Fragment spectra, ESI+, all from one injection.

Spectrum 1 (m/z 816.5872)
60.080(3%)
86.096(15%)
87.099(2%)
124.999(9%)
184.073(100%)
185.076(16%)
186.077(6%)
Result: Tentative composition C46H84NNaO7P+. Likely class: Glycerophospholipids. Estimated probability 0.57. RT = 867 s.
Assigned peaks: 86.096: C5H12N+

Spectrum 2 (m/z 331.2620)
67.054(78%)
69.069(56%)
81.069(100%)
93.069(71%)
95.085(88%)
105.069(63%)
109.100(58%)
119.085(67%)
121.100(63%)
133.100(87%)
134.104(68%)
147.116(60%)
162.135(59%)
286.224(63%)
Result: Ion C22H35O2+, likely [M+H]+ of C22H34O2; structure open. Estimated probability 0.86. RT = 867 s.
Assigned peaks: 67.054: C5H7+ | 69.069: C5H9+ | 81.069: C6H9+ | 93.069: C7H9+ | 95.085: C7H11+ | 105.069: C8H9+ | 109.100: C8H13+ | 119.085: C9H11+ | 121.100: C9H13+ | 133.100: C10H13+ (C12H22O2 lost) | 147.116: C11H15+ (C11H20O2 lost)

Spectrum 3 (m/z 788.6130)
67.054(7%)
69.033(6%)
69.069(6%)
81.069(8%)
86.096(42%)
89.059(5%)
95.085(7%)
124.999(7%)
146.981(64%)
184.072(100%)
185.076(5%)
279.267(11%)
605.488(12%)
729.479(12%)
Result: Likely the lipid PC 36:1 (C44H86NO8P, [M+H]+). Estimated probability 0.85. RT = 868 s.
Assigned peaks: 67.054: C5H7+ | 69.033: C4H5O+ | 69.069: C5H9+ | 81.069: C6H9+ | 86.096: C5H12N+ | 95.085: C7H11+ | 124.999: C2H6O4P+ | 184.072: C5H15NO4P+ | 279.267: C19H35O+ | 605.488: C34H70O6P+ (C10H17NO2 lost)

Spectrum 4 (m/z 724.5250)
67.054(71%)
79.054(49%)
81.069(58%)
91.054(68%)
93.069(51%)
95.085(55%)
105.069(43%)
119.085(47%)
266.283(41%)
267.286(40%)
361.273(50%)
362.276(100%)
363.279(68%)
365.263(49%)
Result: The ion is C41H75NO7P+. Likely class: Glycerophospholipids. Estimated probability 0.99. RT = 868 s.
Assigned peaks: 67.054: C5H7+ | 79.054: C6H7+ | 81.069: C6H9+ | 91.054: C7H7+ | 93.069: C7H9+ | 95.085: C7H11+ | 105.069: C8H9+ | 119.085: C9H11+ | 266.283: C18H36N+

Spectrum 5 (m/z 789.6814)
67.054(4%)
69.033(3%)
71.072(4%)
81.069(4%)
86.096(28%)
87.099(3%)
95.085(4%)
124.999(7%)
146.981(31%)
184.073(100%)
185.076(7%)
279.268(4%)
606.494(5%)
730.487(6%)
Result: Tentatively the lipid SM 40:0;O2 (C45H93N2O6P, [M+H]+). Estimated probability 0.51. RT = 868 s.
Assigned peaks: 86.096: C5H12N+ | 124.999: C2H6O4P+ | 184.073: C5H15NO4P+

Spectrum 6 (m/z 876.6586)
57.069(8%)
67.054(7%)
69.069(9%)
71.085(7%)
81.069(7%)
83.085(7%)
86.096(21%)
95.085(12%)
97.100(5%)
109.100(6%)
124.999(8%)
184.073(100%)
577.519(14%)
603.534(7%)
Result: Small ions: 109.100 C8H13+, 97.100 C7H13+, 95.085 C7H11+, 86.096 C5H12N+, 83.085 C6H11+, 81.069 C6H9+, 71.085 C5H11+, 69.069 C5H9+, 67.054 C5H7+, 57.069 C4H9+. No confident formula. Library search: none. RT = 868 s

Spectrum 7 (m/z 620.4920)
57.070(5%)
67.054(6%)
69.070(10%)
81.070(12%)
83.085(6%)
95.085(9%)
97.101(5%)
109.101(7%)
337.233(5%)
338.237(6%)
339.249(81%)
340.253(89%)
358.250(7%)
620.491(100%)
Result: Tentative composition C36H68NaO6+. What was isolated is the M+1 isotope of that ion. Estimated probability 0.77. RT = 869 s

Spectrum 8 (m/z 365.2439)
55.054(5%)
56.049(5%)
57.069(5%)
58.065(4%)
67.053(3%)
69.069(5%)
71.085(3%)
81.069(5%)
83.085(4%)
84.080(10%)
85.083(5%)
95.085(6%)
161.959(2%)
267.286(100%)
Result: Small ions: 95.085 C7H11+, 84.080 C5H10N+, 81.069 C6H9+, 69.069 C5H9+, 57.069 C4H9+, 55.054 C4H7+. No confident formula. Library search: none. RT = 869 s

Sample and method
Organism: Homo sapiens
Instrument: Orbitrap Fusion Lumos
Study design: Reference plasma materials (RM 8231 Frozen Human Plasma Suite and SRM 1950) were analysed by LC-MS metabolomics for quality assurance. The suite has several plasma materials measured in replicate, with experimental blanks.
Run details: extract: cold ethanol protein precipitation; material: plasma (NIST RM 8231 suite); method: C18 HSS T3, positive mode; group: suite 1 material C
Data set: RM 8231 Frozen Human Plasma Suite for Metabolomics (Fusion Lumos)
